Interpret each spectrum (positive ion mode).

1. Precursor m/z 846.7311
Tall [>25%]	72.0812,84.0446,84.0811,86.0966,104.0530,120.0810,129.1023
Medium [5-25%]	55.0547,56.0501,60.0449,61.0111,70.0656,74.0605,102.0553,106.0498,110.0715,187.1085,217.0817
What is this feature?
By mass alone: 129.1023 C6H13N2O+, 120.0810 C8H10N+, 110.0715 C5H8N3+, 106.0498 C3H8NO3+, 102.0553 C4H8NO2+, 86.0966 C5H12N+, 84.0811 C5H10N+, 84.0446 C4H6NO+, 74.0605 C3H8NO+, 72.0812 C4H10N+, 70.0656 C4H8N+, 60.0449 C2H6NO+, 56.0501 C3H6N+, 55.0547 C4H7+. Commonly read as 120.0810 (phenylalanine immonium), 110.0715 (histidine immonium), 86.0966 (leucine or isoleucine immonium), though other structures fit. It comes off at 5.0 min.

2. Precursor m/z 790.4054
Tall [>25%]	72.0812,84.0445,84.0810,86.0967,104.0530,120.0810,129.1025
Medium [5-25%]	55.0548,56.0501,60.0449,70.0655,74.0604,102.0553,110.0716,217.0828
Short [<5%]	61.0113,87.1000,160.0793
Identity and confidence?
By mass alone: 129.1025 C6H13N2O+, 120.0810 C8H10N+, 110.0716 C5H8N3+, 102.0553 C4H8NO2+, 86.0967 C5H12N+, 84.0810 C5H10N+, 84.0445 C4H6NO+, 74.0604 C3H8NO+, 72.0812 C4H10N+, 70.0655 C4H8N+, 60.0449 C2H6NO+, 56.0501 C3H6N+, 55.0548 C4H7+. Commonly read as 120.0810 (phenylalanine immonium), 86.0967 (leucine or isoleucine immonium), 84.0810 (lysine or pipecolate immonium), though other structures fit. It comes off at 5.1 min.

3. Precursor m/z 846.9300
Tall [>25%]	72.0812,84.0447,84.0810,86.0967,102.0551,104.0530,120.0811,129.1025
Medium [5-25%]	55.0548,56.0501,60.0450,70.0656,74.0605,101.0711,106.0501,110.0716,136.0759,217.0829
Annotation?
By mass alone: 136.0759 C8H10NO+, 129.1025 C6H13N2O+, 120.0811 C8H10N+, 110.0716 C5H8N3+, 106.0501 C3H8NO3+, 102.0551 C4H8NO2+, 101.0711 C4H9N2O+, 86.0967 C5H12N+, 84.0810 C5H10N+, 84.0447 C4H6NO+, 74.0605 C3H8NO+, 72.0812 C4H10N+, 70.0656 C4H8N+, 60.0450 C2H6NO+, 56.0501 C3H6N+, 55.0548 C4H7+. Commonly read as 120.0811 (phenylalanine immonium), 110.0716 (histidine immonium), 86.0967 (leucine or isoleucine immonium), though other structures fit. It comes off at 5.1 min.

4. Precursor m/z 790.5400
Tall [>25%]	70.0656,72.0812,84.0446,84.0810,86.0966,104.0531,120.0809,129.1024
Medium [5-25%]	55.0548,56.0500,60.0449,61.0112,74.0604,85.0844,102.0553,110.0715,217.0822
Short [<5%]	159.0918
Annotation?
By mass alone: 129.1024 C6H13N2O+, 120.0809 C8H10N+, 110.0715 C5H8N3+, 102.0553 C4H8NO2+, 86.0966 C5H12N+, 84.0810 C5H10N+, 84.0446 C4H6NO+, 74.0604 C3H8NO+, 72.0812 C4H10N+, 70.0656 C4H8N+, 60.0449 C2H6NO+, 56.0500 C3H6N+, 55.0548 C4H7+. Commonly read as 120.0809 (phenylalanine immonium), 110.0715 (histidine immonium), 86.0966 (leucine or isoleucine immonium), though other structures fit. It comes off at 5.2 min.

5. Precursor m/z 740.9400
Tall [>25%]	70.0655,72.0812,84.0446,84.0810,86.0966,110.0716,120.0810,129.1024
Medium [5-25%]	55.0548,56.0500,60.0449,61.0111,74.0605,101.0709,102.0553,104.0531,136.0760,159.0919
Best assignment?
By mass alone: 159.0919 C10H11N2+, 136.0760 C8H10NO+, 129.1024 C6H13N2O+, 120.0810 C8H10N+, 110.0716 C5H8N3+, 102.0553 C4H8NO2+, 101.0709 C4H9N2O+, 86.0966 C5H12N+, 84.0810 C5H10N+, 84.0446 C4H6NO+, 74.0605 C3H8NO+, 72.0812 C4H10N+, 70.0655 C4H8N+, 60.0449 C2H6NO+, 56.0500 C3H6N+, 55.0548 C4H7+. Commonly read as 136.0760 (tyrosine immonium), 120.0810 (phenylalanine immonium), 110.0716 (histidine immonium), though other structures fit. It comes off at 5.2 min.

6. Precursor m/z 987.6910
Tall [>25%]	72.0812 [C4H10N+],84.0811 [C5H10N+],86.0966 [C5H12N+],104.0529,120.0810 [C8H10N+],129.1024 [C6H13N2O+]
Medium [5-25%]	55.0549 [C4H7+],56.0500 [C3H6N+],60.0448 [C2H6NO+],70.0656 [C4H8N+],74.0606 [C3H8NO+],84.0447 [C4H6NO+],102.0554 [C4H8NO2+],106.0498 [C3H8NO3+],110.0713,201.0873 [C8H13N2O4+],201.1232 [C9H17N2O3+],217.0825 [C8H13N2O5+]
What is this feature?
C56H95N2O12+; most likely C28H47NO6 as [2M+H]+. No structure assigned. This ion alone may not settle the call. Estimated probability 0.79. It comes off at 5.3 min.

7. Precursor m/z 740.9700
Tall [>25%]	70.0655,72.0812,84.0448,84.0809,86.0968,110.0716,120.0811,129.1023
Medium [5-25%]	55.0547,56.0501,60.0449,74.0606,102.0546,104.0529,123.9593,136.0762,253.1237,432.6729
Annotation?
By mass alone: 136.0762 C8H10NO+, 120.0811 C8H10N+, 110.0716 C5H8N3+, 102.0546 C4H8NO2+, 86.0968 C5H12N+, 84.0809 C5H10N+, 84.0448 C4H6NO+, 74.0606 C3H8NO+, 72.0812 C4H10N+, 70.0655 C4H8N+, 60.0449 C2H6NO+, 56.0501 C3H6N+, 55.0547 C4H7+. Commonly read as 120.0811 (phenylalanine immonium), 110.0716 (histidine immonium), 86.0968 (leucine or isoleucine immonium), though other structures fit. It comes off at 5.5 min.

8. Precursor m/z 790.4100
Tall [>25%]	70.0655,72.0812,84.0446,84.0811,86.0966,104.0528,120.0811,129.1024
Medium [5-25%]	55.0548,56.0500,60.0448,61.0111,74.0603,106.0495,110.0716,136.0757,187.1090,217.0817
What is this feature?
By mass alone: 129.1024 C6H13N2O+, 120.0811 C8H10N+, 110.0716 C5H8N3+, 106.0495 C3H8NO3+, 86.0966 C5H12N+, 84.0811 C5H10N+, 84.0446 C4H6NO+, 74.0603 C3H8NO+, 72.0812 C4H10N+, 70.0655 C4H8N+, 60.0448 C2H6NO+, 56.0500 C3H6N+, 55.0548 C4H7+. Commonly read as 120.0811 (phenylalanine immonium), 86.0966 (leucine or isoleucine immonium), 84.0811 (lysine or pipecolate immonium), though other structures fit. It comes off at 5.6 min.

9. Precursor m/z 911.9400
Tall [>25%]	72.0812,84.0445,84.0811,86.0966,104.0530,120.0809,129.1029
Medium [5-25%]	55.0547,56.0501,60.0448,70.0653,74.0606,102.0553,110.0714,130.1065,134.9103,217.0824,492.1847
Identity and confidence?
By mass alone: 129.1029 C6H13N2O+, 120.0809 C8H10N+, 110.0714 C5H8N3+, 102.0553 C4H8NO2+, 86.0966 C5H12N+, 84.0811 C5H10N+, 84.0445 C4H6NO+, 74.0606 C3H8NO+, 72.0812 C4H10N+, 70.0653 C4H8N+, 60.0448 C2H6NO+, 56.0501 C3H6N+, 55.0547 C4H7+. Commonly read as 120.0809 (phenylalanine immonium), 110.0714 (histidine immonium), 86.0966 (leucine or isoleucine immonium), though other structures fit. It comes off at 5.9 min.

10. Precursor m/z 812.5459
Tall [>25%]	184.0740 [C5H15NO4P+]
Medium [5-25%]	86.0966 [C5H12N+],97.9410,146.9819,185.0774,273.1700 [C14H25O5+],278.2523,726.2003
Short [<5%]	55.9982,57.0396
Best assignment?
Composition C44H79NO10P+; not identified further. A better scan would help confirm this. Estimated probability 0.95. It comes off at 8.1 min.

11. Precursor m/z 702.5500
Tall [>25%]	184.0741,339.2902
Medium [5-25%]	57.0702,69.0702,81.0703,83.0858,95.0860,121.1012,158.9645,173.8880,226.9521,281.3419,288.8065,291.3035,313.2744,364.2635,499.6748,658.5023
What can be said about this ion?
Ranked ion formulas (unconfirmed): C37H77NNaO9+ (score 0.26, explains 73%). By mass alone: 121.1012 C9H13+, 95.0860 C7H11+, 83.0858 C6H11+, 81.0703 C6H9+, 69.0702 C5H9+, 57.0702 C4H9+. It comes off at 8.7 min.

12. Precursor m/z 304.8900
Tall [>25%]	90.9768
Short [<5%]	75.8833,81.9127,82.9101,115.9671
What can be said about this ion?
Reads as inorganic or metal-containing ion. Estimated probability 0.65. It comes off at 9.0 min.

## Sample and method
Species: Mus musculus
Instrument: Q Exactive
Preparation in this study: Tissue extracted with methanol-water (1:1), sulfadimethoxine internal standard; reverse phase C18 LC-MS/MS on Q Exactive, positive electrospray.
Extract: methanol-water (1:1)
Method: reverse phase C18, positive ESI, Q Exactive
Title: ABX 3D Mouse Plates 1-16
